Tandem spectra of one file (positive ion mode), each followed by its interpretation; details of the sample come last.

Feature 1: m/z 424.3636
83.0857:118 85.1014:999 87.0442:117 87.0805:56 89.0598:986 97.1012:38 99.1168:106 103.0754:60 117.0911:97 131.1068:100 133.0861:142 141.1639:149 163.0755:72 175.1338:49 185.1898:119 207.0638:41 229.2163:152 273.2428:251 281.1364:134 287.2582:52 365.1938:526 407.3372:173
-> Tentatively Laureth-5, CCCCCCCCCCCCOCCOCCOCCOCCOCCO or a related isomer (C22H46O6, [M+NH4]+). Retention 651 s.
Peaks:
  83.0857 C6H11+
  85.1014 C6H13+
  87.0442 C4H7O2+
  87.0805 C5H11O+
  99.1168 C7H15+
  103.0754 C5H11O2+
  117.0911 C6H13O2+
  131.1068 C7H15O2+
  141.1639 C10H21+
  175.1338 C9H19O3+
  185.1898 C12H25O+
  229.2163 C14H29O2+
  407.3372 C22H47O6+ (loss of NH3)

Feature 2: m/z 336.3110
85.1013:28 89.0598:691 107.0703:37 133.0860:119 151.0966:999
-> Likely Triethylene Glycol Monododecyl Ether, CCCCCCCCCCCCOCCOCCOCCO or a close isomer (C18H38O4, [M+NH4]+). Class: Organooxygen compounds. Retention 655 s.
Peaks:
  151.0966 C6H15O4+
Ranked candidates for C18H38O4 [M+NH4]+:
  Triethylene Glycol Monododecyl Ether, CCCCCCCCCCCCOCCOCCOCCO 0.71
  2-[2-[2-(10-methylundecoxy)ethoxy]ethoxy]ethanol, CC(C)CCCCCCCCCOCCOCCOCCO 0.06
  2-[2-[2-(3-methylundecoxy)ethoxy]ethoxy]ethanol, CCCCCCCCC(C)CCOCCOCCOCCO 0.05
  2-[2-[2-(9-methylundecoxy)ethoxy]ethoxy]ethanol, CCC(C)CCCCCCCCOCCOCCOCCO 0.04
  2-[2-[2-(5-methylundecoxy)ethoxy]ethoxy]ethanol, CCCCCCC(C)CCCCOCCOCCOCCO 0.03
  none of these 0.11

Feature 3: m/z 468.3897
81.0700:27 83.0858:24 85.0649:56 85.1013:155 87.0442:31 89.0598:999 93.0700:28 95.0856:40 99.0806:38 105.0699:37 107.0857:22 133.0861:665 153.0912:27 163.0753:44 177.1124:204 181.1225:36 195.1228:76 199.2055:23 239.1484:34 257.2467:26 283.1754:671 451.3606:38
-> Ion C24H54NO7+, likely [M+NH4]+ of C24H50O7; structure open. Class: Organooxygen compounds. Retention 656 s.
Peaks:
  85.0649 C5H9O+
  85.1013 C6H13+
  163.0753 C10H11O2+
  195.1228 C8H19O5+
  283.1754 C12H27O7+
Ranked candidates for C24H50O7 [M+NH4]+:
  Hexaethylene glycol monododecyl ether, CCCCCCCCCCCCOCCOCCOCCOCCOCCOCCO 0.38
  CCCCCCCCCCC(C)OCCOCCOCCOCCOCCOCCO (in silico) 0.05
  none of these 0.57

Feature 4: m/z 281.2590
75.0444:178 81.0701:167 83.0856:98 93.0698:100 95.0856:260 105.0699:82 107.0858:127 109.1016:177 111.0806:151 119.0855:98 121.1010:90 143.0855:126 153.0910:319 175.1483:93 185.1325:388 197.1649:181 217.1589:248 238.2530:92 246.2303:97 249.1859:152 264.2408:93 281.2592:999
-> Ion C17H33N2O+, likely [M+H]+ of C17H32N2O; structure open. This scan alone may not settle the call. Retention 656 s.
Peaks:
  81.0701 C6H9+
  83.0856 C6H11+
  93.0698 C7H9+
  95.0856 C7H11+
  105.0699 C8H9+
  107.0858 C8H11+
  109.1016 C8H13+
  111.0806 C7H11O+
  119.0855 C9H11+
  121.1010 C9H13+
  143.0855 C11H11+
  197.1649 C11H21N2O+ (loss of C6H12)
  238.2530 C16H32N+ (loss of HNCO)
  281.2592 precursor

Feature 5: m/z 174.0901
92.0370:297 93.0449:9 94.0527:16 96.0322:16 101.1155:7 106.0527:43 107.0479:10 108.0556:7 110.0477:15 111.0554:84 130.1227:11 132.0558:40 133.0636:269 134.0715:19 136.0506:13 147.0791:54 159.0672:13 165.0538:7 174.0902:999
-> Mass differences fit HCN to 147.0791. Low-mass fragments fit 134.0715 C7H8N3+, 132.0558 C7H6N3+. Retention 659 s.

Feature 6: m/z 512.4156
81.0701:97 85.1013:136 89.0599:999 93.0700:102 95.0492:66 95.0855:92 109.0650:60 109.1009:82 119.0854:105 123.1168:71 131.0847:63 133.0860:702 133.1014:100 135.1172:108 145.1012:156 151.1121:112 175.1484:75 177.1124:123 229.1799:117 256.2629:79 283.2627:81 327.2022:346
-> Ion C26H58NO8+, likely [M+NH4]+ of C26H54O8; structure open. Class: Organooxygen compounds. Retention 659 s.
Peaks:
  81.0701 C6H9+
  85.1013 C6H13+
  89.0599 C4H9O2+
  93.0700 C7H9+
  95.0492 C6H7O+
  95.0855 C7H11+
  109.0650 C7H9O+
  109.1009 C8H13+
  119.0854 C9H11+
  123.1168 C9H15+
  131.0847 C10H11+
  133.0860 C6H13O3+
  133.1014 C10H13+
  135.1172 C10H15+
  145.1012 C11H13+
  151.1121 C10H15O+
  175.1484 C13H19+
  177.1124 C8H17O4+
  229.1799 C13H25O3+
  256.2629 C16H34NO+
  327.2022 C14H31O8+
Ranked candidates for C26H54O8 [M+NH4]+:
  Dodecylheptaglycol, CCCCCCCCCCCCOCCOCCOCCOCCOCCOCCOCCO 0.30
  CCCCCCCCCCC(C)OCCOCCOCCOCCOCCOCCOCCO (in silico) 0.05
  none of these 0.65

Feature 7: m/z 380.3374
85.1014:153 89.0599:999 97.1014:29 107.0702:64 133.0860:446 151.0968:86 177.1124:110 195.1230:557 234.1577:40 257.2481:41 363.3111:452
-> Likely 3,6,9,12-Tetraoxatetracosan-1-ol, CCCCCCCCCCCCOCCOCCOCCOCCO or a close isomer (C20H42O5, [M+NH4]+). Class: Organooxygen compounds. Retention 661 s.
Peaks:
  85.1014 C6H13+
  107.0702 C4H11O3+
  151.0968 C6H15O4+
  195.1230 C8H19O5+
  363.3111 C20H43O5+ (loss of NH3)
Ranked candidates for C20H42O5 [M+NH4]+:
  3,6,9,12-Tetraoxatetracosan-1-ol, CCCCCCCCCCCCOCCOCCOCCOCCO 0.83
  2-[2-[2-[2-(3-methylundecoxy)ethoxy]ethoxy]ethoxy]ethanol, CCCCCCCCC(C)CCOCCOCCOCCOCCO 0.06
  none of these 0.11

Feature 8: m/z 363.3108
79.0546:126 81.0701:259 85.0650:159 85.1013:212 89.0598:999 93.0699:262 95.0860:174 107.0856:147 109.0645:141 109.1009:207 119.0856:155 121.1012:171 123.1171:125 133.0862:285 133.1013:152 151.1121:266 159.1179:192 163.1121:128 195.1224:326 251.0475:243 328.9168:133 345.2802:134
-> Tentatively 3,6,9,12-Tetraoxatetracosan-1-ol, CCCCCCCCCCCCOCCOCCOCCOCCO or a related isomer (C20H42O5, [M+H]+). Class: Organooxygen compounds. Retention 661 s.
Peaks:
  79.0546 C6H7+
  81.0701 C6H9+
  85.0650 C5H9O+
  85.1013 C6H13+
  93.0699 C7H9+
  95.0860 C7H11+
  107.0856 C8H11+
  109.0645 C7H9O+
  109.1009 C8H13+
  119.0856 C9H11+
  121.1012 C9H13+
  123.1171 C9H15+
  133.1013 C10H13+
  151.1121 C10H15O+
  159.1179 C12H15+
  163.1121 C11H15O+
  195.1224 C8H19O5+
Ranked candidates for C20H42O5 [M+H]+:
  3,6,9,12-Tetraoxatetracosan-1-ol, CCCCCCCCCCCCOCCOCCOCCOCCO 0.19
  1-[1-ethoxy-2-(2-ethoxy-2-hexoxyethoxy)ethoxy]hexane, CCCCCCOC(COCC(OCC)OCCCCCC)OCC 0.04
  none of these 0.77

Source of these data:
Source given for the study: environmental samples
Mass spectrometer: Q Exactive
Run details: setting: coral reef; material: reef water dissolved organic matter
Project: Moorea2021 Diel PearlJam Recharge
MassIVE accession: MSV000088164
